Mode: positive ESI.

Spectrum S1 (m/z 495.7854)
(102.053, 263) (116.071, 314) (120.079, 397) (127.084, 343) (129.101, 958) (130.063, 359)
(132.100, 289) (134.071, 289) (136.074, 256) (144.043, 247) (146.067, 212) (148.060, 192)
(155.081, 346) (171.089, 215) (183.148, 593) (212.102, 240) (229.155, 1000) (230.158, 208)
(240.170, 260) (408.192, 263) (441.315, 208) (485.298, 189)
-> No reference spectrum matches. No formula scored well. Fragments with one fitting formula: 116.071 C5H10NO2+, 102.053 C4H8NO2+. Eluted at 6.8 min.

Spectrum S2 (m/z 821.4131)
(155.081, 213) [C7H11N2O2+] (167.082, 157) [C8H11N2O2+] (183.149, 246) [C10H19N2O+] (185.092, 302) (195.076, 117) [C9H11N2O3+] (213.086, 188)
(217.134, 135) [C13H17N2O+] (240.170, 79) [C12H22N3O2+] (252.135, 162) (268.164, 67) [C13H22N3O3+] (310.139, 99) (326.208, 76)
(337.223, 354) (365.216, 222) (429.214, 358) (430.217, 110) (457.208, 315) (458.207, 99)
(577.297, 179) (793.419, 316) [C40H57N8O9+ loss of CO] (794.427, 158) (821.414, 1000) [C41H57N8O10+ (precursor)]
-> Likely formula C41H56N8O10 ([M+H]+, ion C41H57N8O10+). Eluted at 6.9 min.

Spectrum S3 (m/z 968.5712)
(169.133, 51) [C9H17N2O+] (197.127, 47) [C10H17N2O2+] (199.109, 45) (229.155, 137) (230.114, 52) (244.133, 45)
(280.167, 41) [C19H22NO+] (296.196, 98) (298.176, 85) (326.208, 116) (360.197, 54) (376.223, 70)
(377.227, 41) (397.245, 117) (398.249, 72) (473.275, 1000) (474.280, 211) (496.311, 312)
(497.319, 44) (572.345, 64) (826.285, 63) (968.565, 152) [C49H78N9O11+ (precursor)]
-> Likely formula C49H77N9O11 ([M+H]+, ion C49H78N9O11+). Class: Polypeptides. Eluted at 6.8 min.
Chance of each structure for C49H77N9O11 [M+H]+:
  CC(C)CC(NC(=O)C(Cc1ccccc1)NC(=O)C1CCCN1C(=O)C1CCCN1C(=O)C(NC(=O)C(NC(=O)C(NC(=O)C1CCCN1C(=O)C(N)C(C)O)C(C)C)C(C)C)C(C)C)C(=O)O (0.38)
  something else (0.62)

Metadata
Organism or sample type: Photorhabdus or Xenorhabdus
Mass spectrometer: impact
Preparation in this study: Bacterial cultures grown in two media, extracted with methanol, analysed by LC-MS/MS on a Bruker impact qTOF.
Extract: methanol
Method: Bruker impact qTOF LC-MS/MS
Material: bacterial culture extract
Project: PhotoXeno Thai screen
